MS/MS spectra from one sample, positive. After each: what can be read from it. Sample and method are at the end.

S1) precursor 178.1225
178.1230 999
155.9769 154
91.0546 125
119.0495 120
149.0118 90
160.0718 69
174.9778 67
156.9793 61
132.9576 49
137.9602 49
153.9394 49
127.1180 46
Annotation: Ion formula probably C11H16NO+. tR 3.4 min.

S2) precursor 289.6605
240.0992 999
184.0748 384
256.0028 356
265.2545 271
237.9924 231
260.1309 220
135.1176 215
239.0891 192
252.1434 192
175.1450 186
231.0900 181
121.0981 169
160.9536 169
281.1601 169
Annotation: Not annotated. tR 4.6 min.

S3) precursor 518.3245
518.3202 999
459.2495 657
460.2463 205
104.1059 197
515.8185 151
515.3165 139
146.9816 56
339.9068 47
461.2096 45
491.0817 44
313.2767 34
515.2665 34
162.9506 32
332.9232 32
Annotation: A weak lead: LPC 16:0, C24H50NO7P, [M+Na]+. This scan alone may not settle the call. tR 4.3 min.
Annotated peaks: 104.1059 = C5H14NO+ | 146.9816 = C2H5NaO4P+ | 459.2495 = C21H41NaO7P+ | 518.3202 = C24H50NNaO7P+ precursor

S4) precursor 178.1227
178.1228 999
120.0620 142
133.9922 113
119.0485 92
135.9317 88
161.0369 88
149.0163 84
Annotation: Ion formula probably C11H16NO+. This scan alone may not settle the call. tR 4.0 min.

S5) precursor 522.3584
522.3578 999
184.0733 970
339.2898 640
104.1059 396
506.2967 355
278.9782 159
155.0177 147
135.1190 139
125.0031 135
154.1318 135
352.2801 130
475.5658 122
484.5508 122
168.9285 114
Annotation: Ion formula C26H53NO7P+; adduct and structure open. Likely class: Glycerophospholipids. This scan alone may not settle the call. tR 4.8 min.
Annotated peaks: 104.1059 = C5H14NO+ | 184.0733 = C5H15NO4P+ | 339.2898 = C21H39O3+ | 522.3578 = C26H53NO7P+ precursor

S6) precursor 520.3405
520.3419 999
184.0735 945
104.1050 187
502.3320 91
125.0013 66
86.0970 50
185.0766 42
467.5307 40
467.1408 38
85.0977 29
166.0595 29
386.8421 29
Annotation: Likely formula C26H50NO7P ([M+H]+, ion C26H51NO7P+). Likely class: Glycerophospholipids. This scan alone may not settle the call. tR 4.1 min.
Annotated peaks: 86.0970 = C5H12N+ | 184.0735 = C5H15NO4P+ | 520.3419 = C26H51NO7P+ precursor

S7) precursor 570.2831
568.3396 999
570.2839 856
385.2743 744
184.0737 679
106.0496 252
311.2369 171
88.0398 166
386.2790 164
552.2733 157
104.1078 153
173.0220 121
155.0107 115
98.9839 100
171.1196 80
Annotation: Ion formula C28H45NO9P+; adduct and structure open. Likely class: Glycerophospholipids. tR 4.1 min.
Annotated peaks: 88.0398 = C3H6NO2+ | 98.9839 = H4O4P+ | 104.1078 = C5H14NO+ | 106.0496 = C3H8NO3+ | 155.0107 = C3H8O5P+ | 311.2369 = C22H31O+ | 385.2743 = C25H37O3+ | 552.2733 = C28H43NO8P+ | 570.2839 = C28H45NO9P+ precursor

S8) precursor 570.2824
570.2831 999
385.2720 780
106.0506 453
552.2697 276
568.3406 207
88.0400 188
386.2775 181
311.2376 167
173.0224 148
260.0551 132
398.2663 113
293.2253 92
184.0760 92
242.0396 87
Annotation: Probably LPS 22:6, C28H44NO9P, as [M+H]+. tR 4.1 min.
Annotated peaks: 88.0400 = C3H6NO2+ | 106.0506 = C3H8NO3+ | 184.0760 = C12H10NO+ | 260.0551 = C13H10NO5+ | 293.2253 = C22H29+ | 311.2376 = C22H31O+ | 552.2697 = C28H43NO8P+ | 570.2831 = C28H45NO9P+ precursor

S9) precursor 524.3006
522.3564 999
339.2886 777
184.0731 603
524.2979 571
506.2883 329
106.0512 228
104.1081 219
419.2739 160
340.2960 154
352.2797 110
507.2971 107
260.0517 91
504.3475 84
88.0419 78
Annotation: Ion formula probably C24H47NO9P+. Likely class: Glycerophospholipids. This scan alone may not settle the call. tR 4.7 min.
Annotated peaks: 184.0731 = C5H15NO4P+ | 260.0517 = C6H15NO8P+ | 339.2886 = C21H39O3+ | 506.2883 = C24H45NO8P+

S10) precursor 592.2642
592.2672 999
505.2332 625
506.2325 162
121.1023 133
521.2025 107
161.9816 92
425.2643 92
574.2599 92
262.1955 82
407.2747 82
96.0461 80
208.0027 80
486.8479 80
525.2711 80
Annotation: Ion formula C28H44NNaO9P+; adduct and structure open. Another ion of the same compound would help confirm this. tR 4.1 min.

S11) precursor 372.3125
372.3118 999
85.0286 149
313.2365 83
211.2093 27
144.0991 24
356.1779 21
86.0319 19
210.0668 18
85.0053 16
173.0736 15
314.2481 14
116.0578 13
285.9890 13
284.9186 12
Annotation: Ion formula probably C21H42NO4+. Likely class: Fatty Acyls. tR 3.9 min.
Annotated peaks: 85.0286 = C4H5O2+ | 313.2365 = C18H33O4+ | 372.3118 = C21H42NO4+ precursor

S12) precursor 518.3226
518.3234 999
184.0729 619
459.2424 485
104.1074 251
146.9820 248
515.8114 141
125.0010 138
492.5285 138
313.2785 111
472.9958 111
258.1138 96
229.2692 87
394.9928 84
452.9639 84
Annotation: Ion formula probably C24H50NNaO7P+. tR 4.4 min.

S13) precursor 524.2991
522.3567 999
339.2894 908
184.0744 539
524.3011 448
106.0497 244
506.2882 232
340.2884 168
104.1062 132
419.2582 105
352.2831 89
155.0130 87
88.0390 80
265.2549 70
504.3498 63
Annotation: Ion formula C24H47NO9P+; adduct and structure open. Likely class: Glycerophospholipids. tR 4.7 min.
Annotated peaks: 88.0390 = C3H6NO2+ | 104.1062 = C5H14NO+ | 106.0497 = C3H8NO3+ | 184.0744 = C12H10NO+ | 339.2894 = C21H39O3+ | 352.2831 = C21H38NO3+ | 506.2882 = C24H45NO8P+ | 524.3011 = C24H47NO9P+ precursor

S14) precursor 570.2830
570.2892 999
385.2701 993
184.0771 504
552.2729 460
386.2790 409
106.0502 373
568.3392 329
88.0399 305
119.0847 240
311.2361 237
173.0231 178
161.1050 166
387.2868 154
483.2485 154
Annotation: Mass differences fit H2O to 552.2729. Low-mass fragments fit 119.0847 C9H11+, 106.0502 C3H8NO3+, 88.0399 C3H6NO2+. Tentative formulas, best first: C27H44N3O8S+ (score 0.19, explains 87%). tR 4.2 min.

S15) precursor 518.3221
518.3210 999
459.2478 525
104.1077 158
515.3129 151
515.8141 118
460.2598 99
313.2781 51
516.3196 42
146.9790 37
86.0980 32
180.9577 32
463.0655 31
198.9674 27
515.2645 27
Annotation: Probably LPC 16:0, C24H50NO7P, as [M+Na]+. tR 4.3 min.
Annotated peaks: 104.1077 = C5H14NO+ | 459.2478 = C21H41NaO7P+ | 518.3210 = C24H50NNaO7P+ precursor

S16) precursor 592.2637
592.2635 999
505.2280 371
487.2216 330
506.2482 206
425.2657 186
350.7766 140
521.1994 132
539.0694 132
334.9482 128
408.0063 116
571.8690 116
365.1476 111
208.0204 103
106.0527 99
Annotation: Ion formula C28H44NNaO9P+; adduct and structure open. Another ion of the same compound would help confirm this. tR 4.2 min.

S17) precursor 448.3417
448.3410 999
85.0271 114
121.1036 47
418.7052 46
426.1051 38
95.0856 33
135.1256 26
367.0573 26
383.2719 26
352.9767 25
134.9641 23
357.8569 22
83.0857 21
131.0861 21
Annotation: Ion formula C27H46NO4+; adduct and structure open. tR 4.4 min.

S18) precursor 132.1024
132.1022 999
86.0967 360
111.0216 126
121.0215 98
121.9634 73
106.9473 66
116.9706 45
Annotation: Likely formula C6H13NO2 ([M+H]+, ion C6H14NO2+). tR 4.0 min.

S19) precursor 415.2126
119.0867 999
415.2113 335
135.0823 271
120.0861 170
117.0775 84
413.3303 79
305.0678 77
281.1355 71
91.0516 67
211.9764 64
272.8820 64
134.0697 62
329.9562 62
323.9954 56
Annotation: Ion formula probably C24H31O6+. tR 3.6 min.

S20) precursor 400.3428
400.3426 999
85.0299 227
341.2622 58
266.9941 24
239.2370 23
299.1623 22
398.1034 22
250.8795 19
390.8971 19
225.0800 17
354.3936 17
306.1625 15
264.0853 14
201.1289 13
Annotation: Ion formula C23H46NO4+; adduct and structure open. tR 4.8 min.

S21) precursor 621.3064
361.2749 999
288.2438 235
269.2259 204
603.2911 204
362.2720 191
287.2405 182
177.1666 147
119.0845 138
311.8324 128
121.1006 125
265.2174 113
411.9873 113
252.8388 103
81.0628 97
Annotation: Probably LPI 20:4, C29H49O12P, as [M+H]+. This scan alone may not settle the call. tR 4.2 min.
Annotated peaks: 119.0845 = C9H11+ | 121.1006 = C9H13+ | 269.2259 = C20H29+ | 288.2438 = C20H32O+• | 361.2749 = C23H37O3+ | 603.2911 = C29H48O11P+

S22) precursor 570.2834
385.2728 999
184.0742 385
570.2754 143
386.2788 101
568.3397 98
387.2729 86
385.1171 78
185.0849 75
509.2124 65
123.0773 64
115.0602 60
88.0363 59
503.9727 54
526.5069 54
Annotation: A weak lead: LPS 22:6, C28H44NO9P, [M+H]+. tR 4.0 min.
Annotated peaks: 184.0742 = C12H10NO+ | 387.2729 = C21H39O6+ | 570.2754 = C28H45NO9P+ precursor

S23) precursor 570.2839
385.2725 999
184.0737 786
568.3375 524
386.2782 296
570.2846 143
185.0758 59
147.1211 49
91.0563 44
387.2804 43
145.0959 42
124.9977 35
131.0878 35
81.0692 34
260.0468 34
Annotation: Likely formula C28H44NO9P ([M+H]+, ion C28H45NO9P+). Likely class: Glycerophospholipids. tR 4.0 min.

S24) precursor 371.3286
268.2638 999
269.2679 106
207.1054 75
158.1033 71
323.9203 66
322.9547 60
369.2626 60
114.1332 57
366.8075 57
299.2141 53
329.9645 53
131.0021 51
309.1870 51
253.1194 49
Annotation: Ion formula probably C21H43N2O3+. This scan alone may not settle the call. tR 3.5 min.
Annotated peaks: 268.2638 = C17H34NO+

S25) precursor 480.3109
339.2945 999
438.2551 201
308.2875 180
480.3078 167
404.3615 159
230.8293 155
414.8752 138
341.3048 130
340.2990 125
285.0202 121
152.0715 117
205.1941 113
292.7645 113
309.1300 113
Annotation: Ion formula probably C23H47NO7P+. This scan alone may not settle the call. Much of the strong signal is not assigned to this ion. tR 4.4 min.

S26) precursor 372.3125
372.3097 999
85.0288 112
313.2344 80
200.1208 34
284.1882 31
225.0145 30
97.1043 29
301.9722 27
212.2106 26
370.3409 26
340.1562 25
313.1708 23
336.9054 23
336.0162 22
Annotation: Ion formula probably C21H42NO4+. This scan alone may not settle the call. tR 3.9 min.

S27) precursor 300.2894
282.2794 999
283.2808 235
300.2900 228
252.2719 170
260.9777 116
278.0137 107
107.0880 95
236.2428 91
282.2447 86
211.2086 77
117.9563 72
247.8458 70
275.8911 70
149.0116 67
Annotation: Likely formula C18H37NO2 ([M+H]+, ion C18H38NO2+). tR 3.8 min.
Annotated peaks: 282.2794 = C18H36NO+ | 300.2900 = C18H38NO2+ precursor

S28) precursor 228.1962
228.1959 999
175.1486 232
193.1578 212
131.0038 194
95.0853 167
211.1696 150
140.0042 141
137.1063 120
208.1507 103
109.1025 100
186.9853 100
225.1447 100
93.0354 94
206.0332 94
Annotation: Ion formula probably C13H26NO2+. tR 3.0 min.

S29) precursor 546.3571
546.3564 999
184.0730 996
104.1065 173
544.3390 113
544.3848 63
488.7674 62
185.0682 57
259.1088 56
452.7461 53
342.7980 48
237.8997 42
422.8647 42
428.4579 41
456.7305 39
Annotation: Likely formula C28H52NO7P ([M+H]+, ion C28H53NO7P+). Likely class: Glycerophospholipids. tR 4.4 min.
Annotated peaks: 104.1065 = C5H14NO+ | 184.0730 = C5H15NO4P+ | 259.1088 = C12H20O4P+ | 546.3564 = C28H53NO7P+ precursor

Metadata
Organism: Mus musculus
Instrument: maXis
Health: autism spectrum disorder model
Project: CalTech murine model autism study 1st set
